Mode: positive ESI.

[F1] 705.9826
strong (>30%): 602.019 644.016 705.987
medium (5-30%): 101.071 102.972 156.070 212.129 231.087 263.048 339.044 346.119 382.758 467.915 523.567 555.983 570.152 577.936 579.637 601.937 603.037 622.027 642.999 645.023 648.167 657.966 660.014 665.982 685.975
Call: Neutral losses: HF to 685.975. Small ions: 101.071 C4H9N2O+. Elutes at 163 s.

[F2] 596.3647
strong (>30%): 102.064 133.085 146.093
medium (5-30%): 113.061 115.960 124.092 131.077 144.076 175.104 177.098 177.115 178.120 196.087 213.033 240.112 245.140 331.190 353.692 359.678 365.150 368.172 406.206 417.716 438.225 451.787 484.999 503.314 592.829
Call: Small ions: 144.076 C5H10N3O2+, 113.061 C6H9O2+. Elutes at 282 s.

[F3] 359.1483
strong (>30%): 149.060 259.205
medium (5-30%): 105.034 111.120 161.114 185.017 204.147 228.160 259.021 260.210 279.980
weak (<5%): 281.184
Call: Likely Triethylene glycol dibenzoate, O=C(OCCOCCOCCOC(=O)c1ccccc1)c1ccccc1 (C20H22O6, [M+H]+). Some main peaks are unassigned, so the spectrum may be mixed. Elutes at 341 s.

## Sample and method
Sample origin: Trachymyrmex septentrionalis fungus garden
Mass spectrometer: maXis
Preparation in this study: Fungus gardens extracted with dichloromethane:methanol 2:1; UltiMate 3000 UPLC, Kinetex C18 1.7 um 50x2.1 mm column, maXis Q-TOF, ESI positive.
Extract: dichloromethane-methanol 2:1
Latitude and longitude as deposited: 33.08 N, 81.77 W
Material: fungus garden
Method: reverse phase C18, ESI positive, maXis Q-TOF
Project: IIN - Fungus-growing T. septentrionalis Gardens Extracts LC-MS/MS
